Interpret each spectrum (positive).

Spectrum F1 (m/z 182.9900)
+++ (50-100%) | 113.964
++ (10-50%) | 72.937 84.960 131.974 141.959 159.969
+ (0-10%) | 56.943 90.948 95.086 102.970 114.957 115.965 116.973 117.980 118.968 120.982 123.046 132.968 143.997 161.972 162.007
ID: Reads as inorganic or metal-containing ion. Estimated probability 0.80. tR 2.6 min.

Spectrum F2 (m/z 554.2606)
+++ (50-100%) | 120.081 [C8H10N+]
++ (10-50%) | 116.071 [C5H10NO2+] 177.102 [C10H13N2O+] 203.106 [C13H15O2+] 205.099 235.111 [C17H15O+]
+ (0-10%) | 70.066 [C4H8N+] 78.907 121.085 129.104 488.270 536.269
ID: Likely formula C28H35N5O7 ([M+H]+, ion C28H36N5O7+). Class: Polypeptides. Estimated probability 0.87. tR 2.6 min.
Possible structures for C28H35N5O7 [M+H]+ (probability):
- NCC(=O)NC(Cc1ccccc1)C(=O)NC(Cc1ccccc1)C(=O)NC(CO)C(=O)N1CCCC1C(=O)O (in silico) 4%
- NCC(=O)NC(Cc1ccccc1)C(=O)NC(CO)C(=O)NC(Cc1ccccc1)C(=O)N1CCCC1C(=O)O (in silico) 3%
- NC(Cc1ccccc1)C(=O)NC(CO)C(=O)NC(Cc1ccccc1)C(=O)NCC(=O)N1CCCC1C(=O)O (in silico) 3%
- something else 90%

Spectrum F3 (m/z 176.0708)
+++ (50-100%) | 130.065 [C9H8N+ indolylmethyl (quinolinium)]
++ (10-50%) | 102.055 128.951 131.069 146.961
+ (0-10%) | 55.935 56.050 88.968 125.002 125.961 135.945 153.956 158.961 176.070 [C10H10NO2+ (precursor)]
ID: Likely Indole-3-acetic acid, O=C(O)Cc1c[nH]c2ccccc12 (C10H9NO2, [M+H]+). Estimated probability 0.78. tR 2.6 min.
Possible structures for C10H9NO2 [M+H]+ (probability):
- Indole-3-acetic acid, O=C(O)Cc1c[nH]c2ccccc12 78%
- something else 22%

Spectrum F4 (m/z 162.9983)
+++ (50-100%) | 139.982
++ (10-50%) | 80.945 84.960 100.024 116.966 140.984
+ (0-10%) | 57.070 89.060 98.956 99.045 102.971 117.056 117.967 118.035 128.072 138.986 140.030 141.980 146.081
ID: Reads as inorganic or metal-containing ion. Estimated probability 0.80. tR 2.6 min.

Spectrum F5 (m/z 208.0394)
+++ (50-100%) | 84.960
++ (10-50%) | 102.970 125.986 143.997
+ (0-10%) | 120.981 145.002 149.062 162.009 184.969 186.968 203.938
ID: Reads as calcium adduct ion (CaC7H10N3O2+). Estimated probability 0.80. tR 2.6 min.

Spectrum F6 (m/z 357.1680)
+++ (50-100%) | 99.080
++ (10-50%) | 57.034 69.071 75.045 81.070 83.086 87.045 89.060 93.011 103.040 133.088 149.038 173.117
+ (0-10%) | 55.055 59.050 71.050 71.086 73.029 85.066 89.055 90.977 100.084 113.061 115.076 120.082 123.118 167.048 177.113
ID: Formula candidates: C21H25O5+, score 0.39. Low-mass fragments fit 123.118 C9H15+, 113.061 C6H9O2+, 89.060 C4H9O2+, 87.045 C4H7O2+, 85.066 C5H9O+, 83.086 C6H11+, 81.070 C6H9+, 75.045 C3H7O2+, 73.029 C3H5O2+, 71.086 C5H11+, 71.050 C4H7O+, 69.071 C5H9+, 57.034 C3H5O+, 55.055 C4H7+. Commonly read as 89.060 (polyethylene glycol unit), though other structures fit. tR 2.6 min.

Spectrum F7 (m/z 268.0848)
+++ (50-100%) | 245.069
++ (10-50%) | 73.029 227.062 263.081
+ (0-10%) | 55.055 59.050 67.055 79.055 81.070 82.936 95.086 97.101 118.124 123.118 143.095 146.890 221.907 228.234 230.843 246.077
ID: Low-mass fragments fit 123.118 C9H15+, 95.086 C7H11+, 81.070 C6H9+, 73.029 C3H5O2+. tR 2.6 min.

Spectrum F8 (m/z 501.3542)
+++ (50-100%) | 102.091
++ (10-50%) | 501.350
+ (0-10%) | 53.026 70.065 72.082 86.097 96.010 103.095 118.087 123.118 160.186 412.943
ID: Formula candidates: C26H49N2O7+, score 0.15. Low-mass fragments fit 123.118 C9H15+, 118.087 C5H12NO2+, 86.097 C5H12N+, 70.065 C4H8N+. tR 2.6 min.

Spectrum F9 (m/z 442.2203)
+++ (50-100%) | 104.107 [C5H14NO+] 184.073 [C5H15NO4P+]
++ (10-50%) | 86.097 [C5H12N+] 102.092 [C5H12NO+] 207.101 [C12H15O3+] 249.115
+ (0-10%) | 73.029 87.045 105.111 123.118 125.001 128.108 149.099 153.056 165.057 185.078 189.093 202.109 203.110 221.120 231.103 233.119 407.136 424.215
ID: Likely formula C18H36NO9P ([M+H]+, ion C18H37NO9P+). Class: Glycerophospholipids. Estimated probability 0.87. tR 2.6 min.

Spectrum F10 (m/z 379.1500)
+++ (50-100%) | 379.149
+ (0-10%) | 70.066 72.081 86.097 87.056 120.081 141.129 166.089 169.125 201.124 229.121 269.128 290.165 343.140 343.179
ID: Low-mass fragments fit 120.081 C8H10N+, 87.056 C3H7N2O+, 86.097 C5H12N+, 72.081 C4H10N+, 70.066 C4H8N+. Commonly read as 120.081 (phenylalanine immonium), 70.066 (proline immonium), though other structures fit. tR 2.6 min.

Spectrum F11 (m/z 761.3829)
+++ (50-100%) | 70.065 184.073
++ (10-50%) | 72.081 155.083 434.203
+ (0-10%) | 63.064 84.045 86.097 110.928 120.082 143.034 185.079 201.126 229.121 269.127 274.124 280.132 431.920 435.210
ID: Low-mass fragments fit 86.097 C5H12N+, 72.081 C4H10N+, 70.065 C4H8N+. Commonly read as 70.065 (proline immonium), though other structures fit. tR 2.6 min.

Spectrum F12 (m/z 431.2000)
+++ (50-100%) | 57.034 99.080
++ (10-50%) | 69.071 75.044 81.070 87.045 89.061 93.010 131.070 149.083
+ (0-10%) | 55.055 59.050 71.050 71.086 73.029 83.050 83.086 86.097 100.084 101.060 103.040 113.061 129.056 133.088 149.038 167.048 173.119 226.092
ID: Formula candidates: C23H31N2O4S+, score 0.30. Low-mass fragments fit 113.061 C6H9O2+, 89.061 C4H9O2+, 87.045 C4H7O2+, 83.086 C6H11+, 81.070 C6H9+, 75.044 C3H7O2+, 71.086 C5H11+, 71.050 C4H7O+, 69.071 C5H9+, 57.034 C3H5O+. tR 2.7 min.

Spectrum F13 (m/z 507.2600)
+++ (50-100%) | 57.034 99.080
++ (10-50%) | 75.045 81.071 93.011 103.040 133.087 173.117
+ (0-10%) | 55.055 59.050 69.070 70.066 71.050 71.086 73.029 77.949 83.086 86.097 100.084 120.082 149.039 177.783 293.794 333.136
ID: Low-mass fragments fit 120.082 C8H10N+, 86.097 C5H12N+, 83.086 C6H11+, 81.071 C6H9+, 75.045 C3H7O2+, 73.029 C3H5O2+, 71.086 C5H11+, 71.050 C4H7O+, 70.066 C4H8N+, 69.070 C5H9+, 59.050 C3H7O+, 57.034 C3H5O+. tR 2.7 min.

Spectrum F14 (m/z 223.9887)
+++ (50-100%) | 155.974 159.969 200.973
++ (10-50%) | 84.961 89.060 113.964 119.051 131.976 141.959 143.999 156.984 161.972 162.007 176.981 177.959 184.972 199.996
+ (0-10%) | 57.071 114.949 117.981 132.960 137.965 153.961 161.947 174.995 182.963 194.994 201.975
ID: Reads as inorganic or metal-containing ion. Estimated probability 0.80. tR 2.7 min.

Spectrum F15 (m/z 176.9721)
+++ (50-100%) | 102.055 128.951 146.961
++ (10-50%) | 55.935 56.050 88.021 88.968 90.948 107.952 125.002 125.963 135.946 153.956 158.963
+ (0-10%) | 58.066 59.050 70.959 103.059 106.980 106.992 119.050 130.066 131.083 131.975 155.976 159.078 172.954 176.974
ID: Reads as inorganic or metal-containing ion. Estimated probability 0.80. tR 2.7 min.

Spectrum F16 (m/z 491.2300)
+++ (50-100%) | 99.080 [C6H11O+] 117.055 [C5H9O3+]
++ (10-50%) | 57.034 [C3H5O+] 69.070 [C5H9+] 71.086 [C5H11+] 75.044 [C3H7O2+] 81.070 [C6H9+] 83.086 [C6H11+] 93.010 103.039 [C4H7O3+] 173.117 [C9H17O3+] 191.087 [C15H11+]
+ (0-10%) | 55.055 [C4H7+] 71.049 [C4H7O+] 85.066 [C5H9O+] 87.045 [C4H7O2+] 101.061 [C5H9O2+] 113.061 117.092 [C6H13O2+] 121.007 [C2H5N2O2S+] 131.072 135.022 149.036 167.049 171.102 [C9H15O3+] 173.084 209.060 447.355
ID: Tentative composition C24H35N4O5S+. This spectrum alone may not be enough to confirm it. Estimated probability 0.60. tR 2.8 min.
Possible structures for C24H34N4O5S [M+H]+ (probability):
- CSCCC(N)C(=O)NC(Cc1ccccc1)C(=O)N1CCCC1C(=O)N1CCCC1C(=O)O (in silico) 10%
- something else 90%

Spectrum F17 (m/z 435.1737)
+++ (50-100%) | 57.034 [C3H5O+] 75.045 [C3H7O2+] 93.055 [C3H9O3+] 132.046
++ (10-50%) | 99.081 [C6H11O+] 106.066 [C7H8N+] 117.056 [C5H9O3+] 343.133
+ (0-10%) | 54.986 55.019 [C3H3O+] 81.071 [C6H9+] 87.045 [C4H7O2+] 89.060 [C4H9O2+] 120.082 [C8H10N+] 225.104 [C14H13N2O+] 253.053 273.169 371.014 381.765
ID: Tentative composition C21H27N2O8+. Estimated probability 0.63. tR 2.8 min.
Possible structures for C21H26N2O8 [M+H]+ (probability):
- O=C(Nc1ccc(Cc2ccc(NC(=O)OCC(O)CO)cc2)cc1)OCC(O)CO (in silico) 18%
- something else 82%

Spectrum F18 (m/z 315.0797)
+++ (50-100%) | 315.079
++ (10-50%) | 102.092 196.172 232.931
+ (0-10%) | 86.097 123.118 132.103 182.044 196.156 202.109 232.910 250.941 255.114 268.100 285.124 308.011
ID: The ion is C10H16N2NaO8+. This ion alone may not settle the call. tR 2.8 min.

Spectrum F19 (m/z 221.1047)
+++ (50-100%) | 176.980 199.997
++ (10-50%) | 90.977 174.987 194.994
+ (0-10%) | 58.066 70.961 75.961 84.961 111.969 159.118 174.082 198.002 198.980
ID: The ion is C10H18KN2O+. This ion alone may not settle the call. Some main peaks are unassigned, so the spectrum may be mixed. tR 2.8 min.

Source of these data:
Source: Homo sapiens
MS platform: Q Exactive
Preparation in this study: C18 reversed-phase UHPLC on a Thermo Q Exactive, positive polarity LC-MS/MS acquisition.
Material: blood plasma
Method: C18 RP-UHPLC, positive mode, Q Exactive
Project: ONR HumanStudy
Repository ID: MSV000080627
